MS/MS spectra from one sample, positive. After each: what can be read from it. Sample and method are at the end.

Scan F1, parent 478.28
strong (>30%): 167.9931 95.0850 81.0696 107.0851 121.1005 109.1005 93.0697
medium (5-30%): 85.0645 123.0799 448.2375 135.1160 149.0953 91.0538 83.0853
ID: By mass alone: 149.0953 C10H13O+, 135.1160 C10H15+, 123.0799 C8H11O+, 121.1005 C9H13+, 109.1005 C8H13+, 107.0851 C8H11+, 95.0850 C7H11+, 93.0697 C7H9+, 91.0538 C7H7+, 85.0645 C5H9O+, 83.0853 C6H11+, 81.0696 C6H9+. Elutes at 9.7 min.

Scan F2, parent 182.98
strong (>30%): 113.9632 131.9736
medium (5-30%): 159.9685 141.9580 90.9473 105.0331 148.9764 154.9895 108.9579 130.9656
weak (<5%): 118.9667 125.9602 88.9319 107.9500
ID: Reads as inorganic or metal-containing ion. Elutes at 9.8 min.

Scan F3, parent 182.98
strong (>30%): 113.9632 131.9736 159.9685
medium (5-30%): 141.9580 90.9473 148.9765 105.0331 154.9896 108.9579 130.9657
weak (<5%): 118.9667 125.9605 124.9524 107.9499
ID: Reads as inorganic or metal-containing ion. Elutes at 10.0 min.

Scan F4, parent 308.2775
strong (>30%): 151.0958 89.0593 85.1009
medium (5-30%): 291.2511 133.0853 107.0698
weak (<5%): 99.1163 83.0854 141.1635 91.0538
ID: By mass alone: 151.0958 C6H15O4+, 107.0698 C4H11O3+, 89.0593 C4H9O2+, 85.1009 C6H13+. Elutes at 10.1 min.

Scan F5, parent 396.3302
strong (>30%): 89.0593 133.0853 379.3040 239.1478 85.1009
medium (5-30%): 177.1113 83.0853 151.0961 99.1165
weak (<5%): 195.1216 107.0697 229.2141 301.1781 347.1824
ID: By mass alone: 151.0961 C6H15O4+, 133.0853 C6H13O3+, 99.1165 C7H15+, 89.0593 C4H9O2+, 85.1009 C6H13+, 83.0853 C6H11+. Elutes at 10.1 min.

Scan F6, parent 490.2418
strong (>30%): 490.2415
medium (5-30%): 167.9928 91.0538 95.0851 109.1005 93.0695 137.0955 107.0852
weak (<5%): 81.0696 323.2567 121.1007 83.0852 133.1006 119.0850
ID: By mass alone: 137.0955 C9H13O+, 133.1006 C10H13+, 121.1007 C9H13+, 119.0850 C9H11+, 109.1005 C8H13+, 107.0852 C8H11+, 95.0851 C7H11+, 93.0695 C7H9+, 91.0538 C7H7+, 83.0852 C6H11+, 81.0696 C6H9+. Elutes at 10.1 min.

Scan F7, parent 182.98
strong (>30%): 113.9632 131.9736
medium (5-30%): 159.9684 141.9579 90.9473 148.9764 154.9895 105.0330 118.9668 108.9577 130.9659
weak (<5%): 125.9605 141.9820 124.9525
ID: Reads as inorganic or metal-containing ion. Elutes at 10.2 min.

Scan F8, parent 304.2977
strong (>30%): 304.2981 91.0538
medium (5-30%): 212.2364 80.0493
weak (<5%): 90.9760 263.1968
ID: By mass alone: 91.0538 C7H7+, 80.0493 C5H6N+. Elutes at 10.3 min.

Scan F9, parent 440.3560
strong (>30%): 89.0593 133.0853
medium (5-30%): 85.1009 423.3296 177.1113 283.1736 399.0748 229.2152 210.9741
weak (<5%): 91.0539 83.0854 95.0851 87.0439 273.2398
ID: By mass alone: 133.0853 C6H13O3+, 89.0593 C4H9O2+, 85.1009 C6H13+. Elutes at 10.3 min.

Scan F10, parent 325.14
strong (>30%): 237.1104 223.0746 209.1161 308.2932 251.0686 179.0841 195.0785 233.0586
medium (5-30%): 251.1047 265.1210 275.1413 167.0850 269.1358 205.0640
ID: By mass alone: 167.0850 C13H11+. Elutes at 10.3 min.

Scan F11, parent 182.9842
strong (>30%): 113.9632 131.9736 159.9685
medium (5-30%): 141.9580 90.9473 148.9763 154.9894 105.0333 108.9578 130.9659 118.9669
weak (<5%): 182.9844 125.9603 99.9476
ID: Reads as iron adduct ion (FeC5H7N2O2+). Elutes at 10.3 min.

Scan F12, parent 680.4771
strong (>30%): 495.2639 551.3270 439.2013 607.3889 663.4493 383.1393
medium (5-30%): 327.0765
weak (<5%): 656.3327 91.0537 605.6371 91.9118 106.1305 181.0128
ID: Unassigned. Elutes at 10.4 min.

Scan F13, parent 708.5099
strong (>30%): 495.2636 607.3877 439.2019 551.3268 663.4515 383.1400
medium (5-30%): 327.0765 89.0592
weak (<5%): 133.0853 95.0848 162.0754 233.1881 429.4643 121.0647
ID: By mass alone: 89.0592 C4H9O2+. Elutes at 10.4 min.

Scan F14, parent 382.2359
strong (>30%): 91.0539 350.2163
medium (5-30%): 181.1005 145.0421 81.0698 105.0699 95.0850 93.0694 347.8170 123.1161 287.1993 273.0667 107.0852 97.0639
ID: By mass alone: 123.1161 C9H15+, 107.0852 C8H11+, 105.0699 C8H9+, 97.0639 C6H9O+, 95.0850 C7H11+, 93.0694 C7H9+, 91.0539 C7H7+, 81.0698 C6H9+. Elutes at 10.5 min.

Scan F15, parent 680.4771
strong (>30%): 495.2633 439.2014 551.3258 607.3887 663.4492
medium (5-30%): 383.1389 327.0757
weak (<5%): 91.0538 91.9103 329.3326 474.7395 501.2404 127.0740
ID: Unknown. Elutes at 10.5 min.

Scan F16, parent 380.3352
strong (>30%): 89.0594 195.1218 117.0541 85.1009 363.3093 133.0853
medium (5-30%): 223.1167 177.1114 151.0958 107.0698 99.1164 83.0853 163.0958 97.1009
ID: By mass alone: 163.0958 C7H15O4+, 151.0958 C6H15O4+, 133.0853 C6H13O3+, 117.0541 C5H9O3+, 107.0698 C4H11O3+, 99.1164 C7H15+, 97.1009 C7H13+, 89.0594 C4H9O2+, 85.1009 C6H13+, 83.0853 C6H11+. Elutes at 10.6 min.

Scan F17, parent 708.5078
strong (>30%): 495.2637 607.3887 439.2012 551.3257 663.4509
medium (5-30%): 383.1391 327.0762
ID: No confident match or formula. Elutes at 10.6 min.

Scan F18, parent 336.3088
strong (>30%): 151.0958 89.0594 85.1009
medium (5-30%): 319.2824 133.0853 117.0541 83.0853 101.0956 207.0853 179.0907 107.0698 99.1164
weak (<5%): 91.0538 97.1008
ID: By mass alone: 151.0958 C6H15O4+, 133.0853 C6H13O3+, 117.0541 C5H9O3+, 107.0698 C4H11O3+, 101.0956 C6H13O+, 99.1164 C7H15+, 89.0594 C4H9O2+, 85.1009 C6H13+, 83.0853 C6H11+. Elutes at 10.6 min.

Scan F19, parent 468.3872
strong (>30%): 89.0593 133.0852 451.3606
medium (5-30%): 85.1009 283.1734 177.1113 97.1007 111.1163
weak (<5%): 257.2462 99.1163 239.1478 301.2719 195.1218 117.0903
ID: By mass alone: 133.0852 C6H13O3+, 111.1163 C8H15+, 97.1007 C7H13+, 89.0593 C4H9O2+, 85.1009 C6H13+. Elutes at 10.6 min.

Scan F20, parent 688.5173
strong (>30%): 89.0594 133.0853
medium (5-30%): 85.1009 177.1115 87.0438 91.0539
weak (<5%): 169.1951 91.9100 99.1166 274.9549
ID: By mass alone: 133.0853 C6H13O3+, 91.0539 C7H7+, 89.0594 C4H9O2+, 87.0438 C4H7O2+, 85.1009 C6H13+. Elutes at 10.6 min.

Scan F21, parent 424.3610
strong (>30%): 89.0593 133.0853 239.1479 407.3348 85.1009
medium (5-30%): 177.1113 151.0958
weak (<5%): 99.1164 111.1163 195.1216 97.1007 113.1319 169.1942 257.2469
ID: By mass alone: 151.0958 C6H15O4+, 133.0853 C6H13O3+, 89.0593 C4H9O2+, 85.1009 C6H13+. Elutes at 10.7 min.

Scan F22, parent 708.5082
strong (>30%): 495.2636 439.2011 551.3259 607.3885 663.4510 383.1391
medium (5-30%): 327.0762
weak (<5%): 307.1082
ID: Unknown. Elutes at 10.7 min.

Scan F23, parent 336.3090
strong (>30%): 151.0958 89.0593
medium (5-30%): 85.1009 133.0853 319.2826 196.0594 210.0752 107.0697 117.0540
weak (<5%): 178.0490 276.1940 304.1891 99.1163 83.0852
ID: By mass alone: 151.0958 C6H15O4+, 133.0853 C6H13O3+, 117.0540 C5H9O3+, 107.0697 C4H11O3+, 89.0593 C4H9O2+, 85.1009 C6H13+. Elutes at 10.7 min.

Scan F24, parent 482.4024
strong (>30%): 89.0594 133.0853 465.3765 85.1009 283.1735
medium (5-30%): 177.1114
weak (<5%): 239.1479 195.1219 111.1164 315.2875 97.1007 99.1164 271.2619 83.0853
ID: By mass alone: 133.0853 C6H13O3+, 89.0594 C4H9O2+, 85.1009 C6H13+. Elutes at 10.8 min.

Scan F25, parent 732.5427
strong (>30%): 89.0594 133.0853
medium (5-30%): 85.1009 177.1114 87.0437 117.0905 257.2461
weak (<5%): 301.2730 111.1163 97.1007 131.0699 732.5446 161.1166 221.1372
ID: By mass alone: 133.0853 C6H13O3+, 117.0905 C6H13O2+, 89.0594 C4H9O2+, 87.0437 C4H7O2+, 85.1009 C6H13+. Elutes at 10.8 min.

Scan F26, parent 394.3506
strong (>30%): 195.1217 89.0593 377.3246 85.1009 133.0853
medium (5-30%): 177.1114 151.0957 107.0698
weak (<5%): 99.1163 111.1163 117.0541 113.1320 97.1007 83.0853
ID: By mass alone: 151.0957 C6H15O4+, 133.0853 C6H13O3+, 107.0698 C4H11O3+, 89.0593 C4H9O2+, 85.1009 C6H13+. Elutes at 10.8 min.

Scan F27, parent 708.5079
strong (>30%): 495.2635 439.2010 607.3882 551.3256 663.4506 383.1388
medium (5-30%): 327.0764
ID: No annotation. Elutes at 10.8 min.

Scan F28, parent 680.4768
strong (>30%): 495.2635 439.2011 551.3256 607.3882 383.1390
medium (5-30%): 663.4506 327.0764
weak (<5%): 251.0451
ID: No confident match or formula. Elutes at 10.8 min.

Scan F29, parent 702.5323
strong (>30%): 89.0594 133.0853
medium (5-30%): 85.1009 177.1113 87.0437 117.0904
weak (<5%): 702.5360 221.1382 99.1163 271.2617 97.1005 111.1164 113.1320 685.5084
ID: By mass alone: 133.0853 C6H13O3+, 117.0904 C6H13O2+, 89.0594 C4H9O2+, 87.0437 C4H7O2+, 85.1009 C6H13+. Elutes at 10.8 min.

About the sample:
Source given for the study: environmental samples
Mass spectrometer: Q Exactive
Extract: solid phase extraction (PPL), methanol
Setting: Amazon rain-forest soil
Method: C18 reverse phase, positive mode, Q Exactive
Material: soil dissolved organic matter
Data set: Soil DOM
Accession: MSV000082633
